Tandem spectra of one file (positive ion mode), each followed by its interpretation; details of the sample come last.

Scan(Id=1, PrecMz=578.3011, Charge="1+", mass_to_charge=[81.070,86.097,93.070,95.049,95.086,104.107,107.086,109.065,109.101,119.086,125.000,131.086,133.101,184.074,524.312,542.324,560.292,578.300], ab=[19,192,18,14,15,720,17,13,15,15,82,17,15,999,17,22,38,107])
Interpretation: By mass alone: 104.107 C5H14NO+, 86.097 C5H12N+. Formula: undetermined. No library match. RT 581 s.

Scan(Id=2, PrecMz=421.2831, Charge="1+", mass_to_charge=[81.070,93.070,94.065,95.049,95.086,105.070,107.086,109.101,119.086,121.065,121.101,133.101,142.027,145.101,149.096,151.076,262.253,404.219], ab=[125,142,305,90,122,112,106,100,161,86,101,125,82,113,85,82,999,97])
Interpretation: C20H42N2O5P+; most likely C20H41N2O5P as [M+H]+. No structure assigned. Class: Organic phosphoric acids and derivatives. This scan alone may not settle the call. Confidence 0.91. RT 491 s.
Candidates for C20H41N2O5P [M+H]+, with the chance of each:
- CCCCCCCCCC=CCCC=CC(O)C(N)COP(=O)(O)OCCN (in silico) 0.14
- something else 0.86
Peaks:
- m/z 262.253 C18H32N+
- m/z 151.076 C9H11O2+
- m/z 149.096 C10H13O+
- m/z 142.027 C2H9NO4P+
- m/z 121.101 C9H13+
- m/z 121.065 C8H9O+
- m/z 119.086 C9H11+
- m/z 109.101 C8H13+
- m/z 107.086 C8H11+
- m/z 105.070 C8H9+
- m/z 95.086 C7H11+
- m/z 95.049 C6H7O+
- m/z 94.065 C6H8N+
- m/z 93.070 C7H9+
- m/z 81.070 C6H9+

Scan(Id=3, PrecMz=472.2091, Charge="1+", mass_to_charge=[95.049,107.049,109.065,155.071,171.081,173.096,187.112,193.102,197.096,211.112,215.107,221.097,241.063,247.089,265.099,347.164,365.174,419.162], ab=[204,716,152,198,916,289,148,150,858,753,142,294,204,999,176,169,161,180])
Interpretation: Ion formula probably C23H35ClNO7+. Confidence 0.65. RT 449 s.
Peaks:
- m/z 419.162 C23H28ClO5+ (loss of 2 H2O + NH3)
- m/z 365.174 C17H30ClO6+
- m/z 347.164 C20H26ClNO2+•
- m/z 265.099 C15H18ClO2+
- m/z 247.089 C15H16ClO+
- m/z 241.063 C12H14ClO3+
- m/z 221.097 C16H13O+
- m/z 215.107 C14H15O2+
- m/z 211.112 C15H15O+
- m/z 197.096 C14H13O+
- m/z 193.102 C15H13+
- m/z 187.112 C13H15O+
- m/z 173.096 C12H13O+
- m/z 171.081 C12H11O+
- m/z 155.071 C8H11O3+
- m/z 109.065 C7H9O+
- m/z 107.049 C7H7O+
- m/z 95.049 C6H7O+

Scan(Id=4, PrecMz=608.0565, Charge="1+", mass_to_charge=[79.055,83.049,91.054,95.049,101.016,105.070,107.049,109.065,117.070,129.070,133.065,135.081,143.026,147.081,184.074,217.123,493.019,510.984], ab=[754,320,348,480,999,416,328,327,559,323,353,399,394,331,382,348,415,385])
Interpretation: By mass alone: 135.081 C9H11O+, 129.070 C10H9+, 117.070 C9H9+, 109.065 C7H9O+, 107.049 C7H7O+, 105.070 C8H9+, 95.049 C6H7O+, 91.054 C7H7+, 83.049 C5H7O+, 79.055 C6H7+. Formula: undetermined. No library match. RT 511 s.

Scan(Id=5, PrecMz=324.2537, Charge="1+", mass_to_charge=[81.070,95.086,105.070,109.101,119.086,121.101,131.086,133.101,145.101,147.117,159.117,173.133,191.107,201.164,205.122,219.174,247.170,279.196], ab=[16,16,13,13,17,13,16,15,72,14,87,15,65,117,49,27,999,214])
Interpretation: C19H34NO3+; most likely C19H30O3 as [M+NH4]+. No structure assigned. Confidence 0.88. RT 615 s.
Peaks:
- m/z 279.196 C17H27O3+ (loss of C2H7N)
- m/z 247.170 C16H23O2+ (loss of C3H11NO)
- m/z 159.117 C12H15+

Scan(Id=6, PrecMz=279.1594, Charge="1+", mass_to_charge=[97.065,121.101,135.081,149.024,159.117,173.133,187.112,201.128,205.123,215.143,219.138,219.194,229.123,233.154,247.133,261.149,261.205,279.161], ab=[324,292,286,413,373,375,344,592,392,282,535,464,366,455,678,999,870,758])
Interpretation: Mass differences fit H2O to 261.149, CH4O to 247.133, CH2O2 to 233.154, C2H4O2 to 219.138. By mass alone: 173.133 C13H17+, 159.117 C12H15+, 135.081 C9H11O+, 121.101 C9H13+, 97.065 C6H9O+. Formula: undetermined. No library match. RT 489 s.

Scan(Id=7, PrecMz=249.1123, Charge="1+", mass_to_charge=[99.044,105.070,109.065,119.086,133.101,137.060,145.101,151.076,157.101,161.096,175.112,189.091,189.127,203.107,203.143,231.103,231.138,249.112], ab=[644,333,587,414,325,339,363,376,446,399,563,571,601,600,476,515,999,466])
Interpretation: The ion is C14H17O4+. Confidence 0.98. RT 473 s.
Peaks:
- m/z 249.112 C14H17O4+ (precursor)
- m/z 231.103 C14H15O3+ (loss of H2O)
- m/z 203.107 C13H15O2+ (loss of CH2O2)
- m/z 189.091 C12H13O2+ (loss of C2H4O2)
- m/z 175.112 C12H15O+ (loss of C2H2O3)
- m/z 161.096 C11H13O+ (loss of C3H4O3)
- m/z 157.101 C12H13+ (loss of C2H4O4)
- m/z 151.076 C9H11O2+ (loss of C5H6O2)
- m/z 137.060 C8H9O2+
- m/z 119.086 C9H11+
- m/z 109.065 C7H9O+
- m/z 105.070 C8H9+
- m/z 99.044 C5H7O2+

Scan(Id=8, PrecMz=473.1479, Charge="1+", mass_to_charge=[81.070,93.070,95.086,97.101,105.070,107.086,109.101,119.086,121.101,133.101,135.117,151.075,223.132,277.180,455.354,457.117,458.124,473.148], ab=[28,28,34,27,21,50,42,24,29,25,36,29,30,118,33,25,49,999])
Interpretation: By mass alone: 151.075 C9H11O2+, 135.117 C10H15+, 121.101 C9H13+, 119.086 C9H11+, 109.101 C8H13+, 107.086 C8H11+, 105.070 C8H9+, 97.101 C7H13+, 95.086 C7H11+, 93.070 C7H9+, 81.070 C6H9+. Tentative formulas, best first: C21H29O10S+ (score 0.37, explains 82%). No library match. RT 608 s.

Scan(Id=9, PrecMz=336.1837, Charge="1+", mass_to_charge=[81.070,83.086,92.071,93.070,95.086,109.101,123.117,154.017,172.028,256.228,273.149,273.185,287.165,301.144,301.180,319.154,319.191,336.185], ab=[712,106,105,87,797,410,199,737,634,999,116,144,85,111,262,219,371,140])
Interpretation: Ion formula probably C15H30NO5S+. This spectrum alone may not be enough to confirm it. Confidence 0.66. RT 509 s.
Peaks:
- m/z 336.185 C15H30NO5S+ (precursor)
- m/z 256.228 C15H30NO2+ (loss of SO3)
- m/z 172.028 C3H10NO5S+
- m/z 154.017 C3H8NO4S+
- m/z 123.117 C9H15+
- m/z 109.101 C8H13+
- m/z 95.086 C7H11+
- m/z 93.070 C7H9+
- m/z 92.071 C3H10NO2+
- m/z 83.086 C6H11+
- m/z 81.070 C6H9+

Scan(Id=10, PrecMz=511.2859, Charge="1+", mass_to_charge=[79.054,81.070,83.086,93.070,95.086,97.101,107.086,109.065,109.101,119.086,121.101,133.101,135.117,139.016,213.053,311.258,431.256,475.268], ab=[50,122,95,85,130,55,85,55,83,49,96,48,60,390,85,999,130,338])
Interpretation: By mass alone: 135.117 C10H15+, 121.101 C9H13+, 109.101 C8H13+, 109.065 C7H9O+, 107.086 C8H11+, 97.101 C7H13+, 95.086 C7H11+, 93.070 C7H9+, 83.086 C6H11+, 81.070 C6H9+, 79.054 C6H7+. Formula: undetermined. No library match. RT 582 s.

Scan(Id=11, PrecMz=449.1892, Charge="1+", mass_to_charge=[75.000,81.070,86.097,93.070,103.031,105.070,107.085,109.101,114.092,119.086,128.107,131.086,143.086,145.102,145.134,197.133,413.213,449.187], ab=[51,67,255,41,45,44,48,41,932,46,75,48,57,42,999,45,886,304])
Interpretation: Mass differences fit HCl to 413.213. By mass alone: 145.134 C7H17N2O+, 143.086 C11H11+, 128.107 C7H14NO+, 114.092 C6H12NO+, 86.097 C5H12N+, 81.070 C6H9+. Formula: undetermined. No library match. RT 518 s.

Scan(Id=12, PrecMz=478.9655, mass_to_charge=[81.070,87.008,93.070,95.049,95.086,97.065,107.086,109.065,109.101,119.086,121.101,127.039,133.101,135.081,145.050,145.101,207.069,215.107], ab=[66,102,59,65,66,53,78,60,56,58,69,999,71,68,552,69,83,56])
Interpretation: By mass alone: 145.050 C6H9O4+, 127.039 C6H7O3+, 121.101 C9H13+, 119.086 C9H11+, 109.101 C8H13+, 109.065 C7H9O+, 107.086 C8H11+, 97.065 C6H9O+, 95.086 C7H11+, 95.049 C6H7O+, 93.070 C7H9+, 87.008 C3H3O3+, 81.070 C6H9+. Formula: undetermined. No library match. RT 470 s.

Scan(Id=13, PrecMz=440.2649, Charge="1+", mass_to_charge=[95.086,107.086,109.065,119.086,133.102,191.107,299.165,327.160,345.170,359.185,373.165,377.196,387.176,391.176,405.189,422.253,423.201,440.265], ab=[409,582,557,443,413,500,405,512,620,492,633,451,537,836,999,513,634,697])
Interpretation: The ion is C23H38NO7+. Confidence 0.97. RT 481 s.
Peaks:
- m/z 440.265 C23H38NO7+ (precursor)
- m/z 422.253 C23H36NO6+ (loss of H2O)
- m/z 377.196 C21H29O6+ (loss of C2H9NO)
- m/z 359.185 C21H27O5+ (loss of C2H11NO2)
- m/z 345.170 C20H25O5+ (loss of C3H13NO2)
- m/z 327.160 C20H23O4+
- m/z 191.107 C12H15O2+
- m/z 119.086 C9H11+
- m/z 109.065 C7H9O+
- m/z 107.086 C8H11+
- m/z 95.086 C7H11+

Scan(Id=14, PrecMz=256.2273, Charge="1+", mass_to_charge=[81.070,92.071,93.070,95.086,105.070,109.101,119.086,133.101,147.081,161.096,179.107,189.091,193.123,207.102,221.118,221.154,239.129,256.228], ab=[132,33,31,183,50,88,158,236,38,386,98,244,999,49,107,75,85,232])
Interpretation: Ion formula probably C15H30NO2+. Much of the strong signal is not assigned to this ion. RT 463 s.

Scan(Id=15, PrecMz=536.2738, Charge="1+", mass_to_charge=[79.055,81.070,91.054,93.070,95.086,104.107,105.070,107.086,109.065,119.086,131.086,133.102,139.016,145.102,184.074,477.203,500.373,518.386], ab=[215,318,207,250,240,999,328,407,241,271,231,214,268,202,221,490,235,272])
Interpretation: C26H44NNaO7P+; most likely C26H44NO7P as [M+Na]+. No structure assigned. Class: Glycerophospholipids. This scan alone may not settle the call. Confidence 0.87. RT 553 s.
Peaks:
- m/z 477.203 C23H35NaO7P+ (loss of C3H9N)
- m/z 131.086 C10H11+
- m/z 119.086 C9H11+
- m/z 109.065 C7H9O+
- m/z 107.086 C8H11+
- m/z 105.070 C8H9+
- m/z 104.107 C5H14NO+
- m/z 95.086 C7H11+
- m/z 93.070 C7H9+
- m/z 91.054 C7H7+
- m/z 81.070 C6H9+
- m/z 79.055 C6H7+

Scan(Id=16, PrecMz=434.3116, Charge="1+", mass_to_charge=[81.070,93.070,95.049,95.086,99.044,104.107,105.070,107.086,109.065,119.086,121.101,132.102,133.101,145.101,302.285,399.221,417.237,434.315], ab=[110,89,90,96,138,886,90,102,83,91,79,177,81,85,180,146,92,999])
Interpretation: Tentative formulas, best first: C22H44NO7+ (score 0.51, explains 86%). Under C22H44NO7+: fragments: 302.285 C21H36N+, 121.101 C9H13+, 119.086 C9H11+, 109.065 C7H9O+, 107.086 C8H11+, 105.070 C8H9+, 99.044 C5H7O2+, 95.086 C7H11+, 95.049 C6H7O+, 93.070 C7H9+, 81.070 C6H9+. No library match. RT 527 s.

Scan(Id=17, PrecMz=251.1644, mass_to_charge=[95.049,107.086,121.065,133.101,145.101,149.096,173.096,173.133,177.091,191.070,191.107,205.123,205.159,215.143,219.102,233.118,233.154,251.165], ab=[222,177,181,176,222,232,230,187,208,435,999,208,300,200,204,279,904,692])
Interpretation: C15H23O3+; most likely C15H22O3 as [M+H]+. No structure assigned. Confidence 0.88. RT 467 s.
Peaks:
- m/z 251.165 C15H23O3+ (precursor)
- m/z 233.154 C15H21O2+ (loss of H2O)
- m/z 215.143 C15H19O+ (loss of 2 H2O)
- m/z 205.159 C14H21O+ (loss of CH2O2)
- m/z 205.123 C13H17O2+ (loss of C2H6O)
- m/z 191.107 C12H15O2+ (loss of C3H8O)
- m/z 177.091 C11H13O2+ (loss of C4H10O)
- m/z 173.133 C13H17+ (loss of C2H6O3)
- m/z 173.096 C12H13O+ (loss of C3H10O2)
- m/z 149.096 C10H13O+
- m/z 121.065 C8H9O+
- m/z 107.086 C8H11+
- m/z 95.049 C6H7O+

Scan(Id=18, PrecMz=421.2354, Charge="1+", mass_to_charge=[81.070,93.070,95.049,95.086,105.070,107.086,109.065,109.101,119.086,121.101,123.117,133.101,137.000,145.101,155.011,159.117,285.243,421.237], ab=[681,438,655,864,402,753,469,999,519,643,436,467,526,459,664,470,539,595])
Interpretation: Probably LPG 14:0, C20H41O9P, as [M+H-2H2O]+. This scan alone may not settle the call. Confidence 0.73. RT 608 s.
Peaks:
- m/z 421.237 C20H38O7P+ (precursor)
- m/z 285.243 C17H33O3+
- m/z 159.117 C12H15+
- m/z 155.011 C3H8O5P+
- m/z 137.000 C3H6O4P+
- m/z 123.117 C9H15+
- m/z 121.101 C9H13+
- m/z 119.086 C9H11+
- m/z 109.101 C8H13+
- m/z 109.065 C7H9O+
- m/z 107.086 C8H11+
- m/z 105.070 C8H9+
- m/z 95.086 C7H11+
- m/z 95.049 C6H7O+
- m/z 93.070 C7H9+
- m/z 81.070 C6H9+

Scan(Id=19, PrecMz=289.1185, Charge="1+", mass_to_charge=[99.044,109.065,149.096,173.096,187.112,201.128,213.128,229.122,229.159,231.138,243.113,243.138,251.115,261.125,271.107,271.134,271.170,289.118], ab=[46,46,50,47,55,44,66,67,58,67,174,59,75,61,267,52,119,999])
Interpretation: C15H17N2O4+; most likely C15H16N2O4 as [M+H]+. No structure assigned. Confidence 0.76. RT 449 s.
Candidates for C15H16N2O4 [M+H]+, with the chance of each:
- Apaziquone, Cn1c(C=CCO)c(CO)c2c1C(=O)C=C(N1CC1)C2=O 0.34
- something else 0.66
Peaks:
- m/z 289.118 C15H17N2O4+ (precursor)
- m/z 271.107 C15H15N2O3+ (loss of H2O)
- m/z 243.113 C14H15N2O2+ (loss of CH2O2)
- m/z 201.128 C14H17O+ (loss of CN2O3)
- m/z 187.112 C13H15O+
- m/z 173.096 C12H13O+
- m/z 149.096 C10H13O+
- m/z 109.065 C7H9O+
- m/z 99.044 C5H7O2+

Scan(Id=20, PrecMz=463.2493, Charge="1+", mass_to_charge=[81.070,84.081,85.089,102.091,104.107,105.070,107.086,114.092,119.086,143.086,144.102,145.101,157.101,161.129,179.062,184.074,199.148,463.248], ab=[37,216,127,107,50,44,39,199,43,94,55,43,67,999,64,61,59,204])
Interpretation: By mass alone: 161.129 C7H17N2O2+, 157.101 C12H13+, 144.102 C7H14NO2+, 143.086 C11H11+, 114.092 C6H12NO+, 104.107 C5H14NO+, 102.091 C5H12NO+, 84.081 C5H10N+. Formula: undetermined. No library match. RT 475 s.

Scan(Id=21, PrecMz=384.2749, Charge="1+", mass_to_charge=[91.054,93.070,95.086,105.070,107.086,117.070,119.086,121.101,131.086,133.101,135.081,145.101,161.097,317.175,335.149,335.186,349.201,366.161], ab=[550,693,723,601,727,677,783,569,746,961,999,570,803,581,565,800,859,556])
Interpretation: The ion is C21H38NO5+. This scan alone may not settle the call. Confidence 0.93. RT 530 s.
Peaks:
- m/z 161.097 C11H13O+
- m/z 135.081 C9H11O+
- m/z 131.086 C10H11+
- m/z 121.101 C9H13+
- m/z 119.086 C9H11+
- m/z 117.070 C9H9+
- m/z 107.086 C8H11+
- m/z 105.070 C8H9+
- m/z 95.086 C7H11+
- m/z 93.070 C7H9+
- m/z 91.054 C7H7+

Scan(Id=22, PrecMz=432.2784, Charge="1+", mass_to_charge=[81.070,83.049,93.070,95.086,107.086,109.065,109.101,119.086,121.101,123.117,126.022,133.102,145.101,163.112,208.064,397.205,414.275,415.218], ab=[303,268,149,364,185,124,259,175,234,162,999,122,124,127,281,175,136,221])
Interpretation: C22H42NO5S+; most likely C22H41NO5S as [M+H]+. No structure assigned. Confidence 0.79. RT 484 s.
Peaks:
- m/z 208.064 C7H14NO4S+
- m/z 163.112 C11H15O+
- m/z 126.022 C2H8NO3S+
- m/z 123.117 C9H15+
- m/z 121.101 C9H13+
- m/z 119.086 C9H11+
- m/z 109.101 C8H13+
- m/z 109.065 C7H9O+
- m/z 107.086 C8H11+
- m/z 95.086 C7H11+
- m/z 93.070 C7H9+
- m/z 83.049 C5H7O+
- m/z 81.070 C6H9+

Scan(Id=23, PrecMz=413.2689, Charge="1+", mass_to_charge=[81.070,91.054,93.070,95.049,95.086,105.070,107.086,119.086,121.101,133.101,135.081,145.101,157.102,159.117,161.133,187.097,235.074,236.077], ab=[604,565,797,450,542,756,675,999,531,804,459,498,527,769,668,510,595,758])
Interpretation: C26H37O4+; most likely C26H36O4 as [M+H]+. No structure assigned. Confidence 0.86. RT 561 s.
Peaks:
- m/z 187.097 C9H15O4+
- m/z 161.133 C12H17+
- m/z 159.117 C12H15+
- m/z 157.102 C12H13+
- m/z 135.081 C9H11O+
- m/z 121.101 C9H13+
- m/z 119.086 C9H11+
- m/z 107.086 C8H11+
- m/z 105.070 C8H9+
- m/z 95.086 C7H11+
- m/z 95.049 C6H7O+
- m/z 93.070 C7H9+
- m/z 91.054 C7H7+
- m/z 81.070 C6H9+

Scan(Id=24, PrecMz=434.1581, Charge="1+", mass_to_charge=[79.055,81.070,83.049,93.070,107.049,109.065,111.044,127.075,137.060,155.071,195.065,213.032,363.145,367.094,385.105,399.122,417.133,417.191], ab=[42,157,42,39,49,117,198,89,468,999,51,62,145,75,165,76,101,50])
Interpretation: C19H29ClNO8+; most likely C19H25ClO8 as [M+NH4]+. No structure assigned. Confidence 0.89. RT 476 s.
Peaks:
- m/z 417.133 C19H26ClO8+ (loss of NH3)
- m/z 399.122 C19H24ClO7+ (loss of H2O + NH3)
- m/z 385.105 C18H22ClO7+ (loss of CH7NO)
- m/z 367.094 C18H20ClO6+ (loss of CH9NO2)
- m/z 363.145 C16H26ClNO6+•
- m/z 213.032 C10H10ClO3+
- m/z 195.065 C10H11O4+
- m/z 155.071 C8H11O3+
- m/z 137.060 C8H9O2+
- m/z 127.075 C7H11O2+
- m/z 111.044 C6H7O2+
- m/z 109.065 C7H9O+
- m/z 107.049 C7H7O+
- m/z 83.049 C5H7O+
- m/z 81.070 C6H9+
- m/z 79.055 C6H7+

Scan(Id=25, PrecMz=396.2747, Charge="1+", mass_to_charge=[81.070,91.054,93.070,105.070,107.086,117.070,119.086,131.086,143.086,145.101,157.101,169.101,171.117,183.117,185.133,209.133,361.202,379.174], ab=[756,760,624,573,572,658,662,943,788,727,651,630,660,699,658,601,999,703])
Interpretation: C22H38NO5+; most likely C22H34O5 as [M+NH4]+. No structure assigned. Confidence 0.90. RT 497 s.
Peaks:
- m/z 209.133 C16H17+
- m/z 185.133 C14H17+
- m/z 183.117 C14H15+
- m/z 171.117 C13H15+
- m/z 169.101 C13H13+
- m/z 157.101 C12H13+
- m/z 143.086 C11H11+
- m/z 131.086 C10H11+
- m/z 119.086 C9H11+
- m/z 117.070 C9H9+
- m/z 107.086 C8H11+
- m/z 105.070 C8H9+
- m/z 93.070 C7H9+
- m/z 91.054 C7H7+
- m/z 81.070 C6H9+

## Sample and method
Source given for the study: Ocean Environmental Samples
Instrument: Q Exactive
Study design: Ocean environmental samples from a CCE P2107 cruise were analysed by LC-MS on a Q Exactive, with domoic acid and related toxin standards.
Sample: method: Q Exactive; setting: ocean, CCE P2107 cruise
Project: 220420 CCEP2107JA EnvMetabOrbi
Keywords: Ocean
